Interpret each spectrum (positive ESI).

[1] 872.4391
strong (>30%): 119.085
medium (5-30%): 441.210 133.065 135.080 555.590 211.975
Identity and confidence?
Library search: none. No confident formula. By mass alone: 135.080 C9H11O+, 119.085 C9H11+. It comes off at 11.6 min.

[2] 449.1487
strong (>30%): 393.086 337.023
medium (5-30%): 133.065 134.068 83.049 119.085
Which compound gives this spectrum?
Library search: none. Candidate ion formulas, none certain: C20H25N4O6S+ 0.57. Top candidate: [M+H]+ of C20H24N4O6S. By mass alone: 119.085 C9H11+, 83.049 C5H7O+. It comes off at 11.4 min.

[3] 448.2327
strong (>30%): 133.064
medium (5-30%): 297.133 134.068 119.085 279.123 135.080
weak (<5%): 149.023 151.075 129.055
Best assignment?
C24H34NO7+; most likely C24H30O7 as [M+NH4]+. No structure assigned. Estimated probability 0.75. It comes off at 11.6 min.

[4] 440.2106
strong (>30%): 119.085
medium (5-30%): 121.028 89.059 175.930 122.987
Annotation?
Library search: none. No confident formula. By mass alone: 119.085 C9H11+, 89.059 C4H9O2+. It comes off at 11.6 min.

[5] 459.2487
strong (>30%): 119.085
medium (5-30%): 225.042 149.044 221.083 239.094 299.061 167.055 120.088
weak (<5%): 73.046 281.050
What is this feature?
Probably not a sample metabolite as such: aluminium adduct ion, AlC18H39N3O7Na+. Estimated probability 0.70. It comes off at 11.5 min.

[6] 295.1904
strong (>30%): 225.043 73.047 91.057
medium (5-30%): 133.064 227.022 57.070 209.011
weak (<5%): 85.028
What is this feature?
Reads as siloxane background ion. Estimated probability 0.95. It comes off at 11.4 min.

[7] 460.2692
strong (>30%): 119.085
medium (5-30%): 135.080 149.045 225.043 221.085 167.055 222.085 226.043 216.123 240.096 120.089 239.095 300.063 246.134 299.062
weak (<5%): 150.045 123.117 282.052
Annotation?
Best ion formula, uncertain: C26H38NO6+. Estimated probability 0.57. It comes off at 11.4 min.

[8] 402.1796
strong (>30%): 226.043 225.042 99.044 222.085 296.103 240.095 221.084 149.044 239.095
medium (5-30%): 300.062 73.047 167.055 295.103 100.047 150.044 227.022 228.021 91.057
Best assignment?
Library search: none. No confident formula. By mass alone: 149.044 C5H9O5+, 99.044 C5H7O2+. It comes off at 11.4 min.

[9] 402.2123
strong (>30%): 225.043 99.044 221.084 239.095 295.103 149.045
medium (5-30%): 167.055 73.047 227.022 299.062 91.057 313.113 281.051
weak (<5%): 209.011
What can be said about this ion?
Reads as siloxane background ion. Estimated probability 0.95. It comes off at 11.6 min.

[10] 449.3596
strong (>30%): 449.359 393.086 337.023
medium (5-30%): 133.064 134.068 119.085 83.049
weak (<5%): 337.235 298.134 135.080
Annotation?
Best ion formula, uncertain: C26H50NaO4+. It comes off at 11.6 min.

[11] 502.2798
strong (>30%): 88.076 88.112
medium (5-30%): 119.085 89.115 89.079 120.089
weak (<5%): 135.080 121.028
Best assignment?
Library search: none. Candidate ion formulas, none certain: C28H40NO7+ 0.51. By mass alone: 119.085 C9H11+, 88.112 C5H14N+, 88.076 C4H10NO+. It comes off at 11.5 min.

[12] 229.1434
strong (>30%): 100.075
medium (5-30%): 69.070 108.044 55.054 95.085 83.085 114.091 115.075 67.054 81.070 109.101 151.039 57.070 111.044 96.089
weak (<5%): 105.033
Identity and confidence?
Best ion formula, uncertain: C12H21O4+. This ion alone may not settle the call. Much of the strong signal is not assigned to this ion. It comes off at 11.6 min.

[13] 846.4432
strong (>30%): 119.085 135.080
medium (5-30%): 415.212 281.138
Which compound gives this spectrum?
Best ion formula, uncertain: C48H64NO12+. This ion alone may not settle the call. Estimated probability 0.72. It comes off at 11.5 min.

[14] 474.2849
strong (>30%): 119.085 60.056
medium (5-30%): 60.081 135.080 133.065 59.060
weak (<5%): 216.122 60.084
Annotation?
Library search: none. No confident formula. By mass alone: 135.080 C9H11O+, 119.085 C9H11+, 60.081 C3H10N+, 59.060 C2H7N2+. It comes off at 11.5 min.

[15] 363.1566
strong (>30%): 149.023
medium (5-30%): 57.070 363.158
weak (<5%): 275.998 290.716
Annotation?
Best ion formula, uncertain: C21H24NaO4+. Estimated probability 0.77. It comes off at 11.6 min.

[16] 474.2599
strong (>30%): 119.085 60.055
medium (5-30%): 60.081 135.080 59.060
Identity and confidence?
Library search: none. Candidate ion formulas, none certain: C25H36N3O6+ 0.37. By mass alone: 135.080 C9H11O+, 119.085 C9H11+, 60.081 C3H10N+, 59.060 C2H7N2+. It comes off at 11.5 min.

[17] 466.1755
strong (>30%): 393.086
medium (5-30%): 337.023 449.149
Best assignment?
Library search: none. Candidate ion formulas, none certain: C28H24N3O4+ 0.62. Mass differences fit NH3 to 449.149. It comes off at 11.4 min.

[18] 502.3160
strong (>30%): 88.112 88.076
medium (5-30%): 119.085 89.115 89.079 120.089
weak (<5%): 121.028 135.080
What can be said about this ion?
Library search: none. Candidate ion formulas, none certain: C29H44NO6+ 0.66. By mass alone: 119.085 C9H11+, 88.112 C5H14N+, 88.076 C4H10NO+. It comes off at 11.5 min.

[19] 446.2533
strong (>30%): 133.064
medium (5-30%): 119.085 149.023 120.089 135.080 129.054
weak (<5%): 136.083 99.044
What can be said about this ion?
Best ion formula, uncertain: C25H36NO6+. Estimated probability 0.66. It comes off at 11.5 min.
Ranked candidates for C25H32O6 [M+NH4]+: Cc1ccc(C2OC(C(O)CO)C3OC(c4ccc(C)c(C)c4)OC(C)C3O2)cc1C 0.06; Cc1ccc(C2OC3COC(c4ccc(C(C)C)cc4)OC3C(C(O)CO)O2)cc1C 0.06; Cc1ccc(C2OCC3OC(c4ccc(C(C)C)cc4)OC(C(O)CO)C3O2)cc1C 0.04; none of these 0.84

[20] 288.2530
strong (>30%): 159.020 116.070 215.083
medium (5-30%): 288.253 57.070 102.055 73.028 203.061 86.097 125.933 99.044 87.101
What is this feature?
Best ion formula, uncertain: C16H34NO3+. This scan alone may not settle the call. Much of the strong signal is not assigned to this ion. It comes off at 11.6 min.

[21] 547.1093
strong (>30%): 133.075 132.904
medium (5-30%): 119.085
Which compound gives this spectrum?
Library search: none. No confident formula. By mass alone: 133.075 C8H9N2+, 119.085 C9H11+. It comes off at 11.6 min.

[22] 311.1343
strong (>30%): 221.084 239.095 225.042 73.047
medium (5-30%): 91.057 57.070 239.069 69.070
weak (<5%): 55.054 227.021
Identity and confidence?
Reads as siloxane background ion. Estimated probability 0.95. It comes off at 11.4 min.

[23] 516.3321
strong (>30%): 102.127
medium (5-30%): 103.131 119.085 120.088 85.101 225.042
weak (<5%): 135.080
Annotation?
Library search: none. No confident formula. By mass alone: 119.085 C9H11+, 102.127 C6H16N+, 85.101 C6H13+. It comes off at 11.4 min.

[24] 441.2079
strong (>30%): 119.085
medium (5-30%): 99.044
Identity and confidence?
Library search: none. Candidate ion formulas, none certain: C17H33N2O11+ 0.41. By mass alone: 119.085 C9H11+, 99.044 C5H7O2+. It comes off at 11.5 min.

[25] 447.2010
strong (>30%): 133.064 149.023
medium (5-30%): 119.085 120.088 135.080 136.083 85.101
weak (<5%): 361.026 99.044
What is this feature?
C24H31O8+; most likely C24H30O8 as [M+H]+. No structure assigned. Estimated probability 0.83. It comes off at 11.5 min.

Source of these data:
Organism: Homo sapiens
MS platform: Orbitrap Eclipse
Run details: material: plasma (NIST SRM 1950 reference material)
Project: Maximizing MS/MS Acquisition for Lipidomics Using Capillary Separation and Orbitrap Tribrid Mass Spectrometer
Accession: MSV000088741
